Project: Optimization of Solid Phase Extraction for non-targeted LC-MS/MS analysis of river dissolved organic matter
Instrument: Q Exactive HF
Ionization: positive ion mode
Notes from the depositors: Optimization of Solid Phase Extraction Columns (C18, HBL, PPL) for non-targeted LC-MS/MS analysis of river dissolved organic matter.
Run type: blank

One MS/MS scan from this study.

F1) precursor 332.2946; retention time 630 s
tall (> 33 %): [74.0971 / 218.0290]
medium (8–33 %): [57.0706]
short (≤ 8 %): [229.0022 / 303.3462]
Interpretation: Fragment formulas: 74.0971 C4H12N+, 57.0706 C4H9+. Tentative composition C22H38NO+.
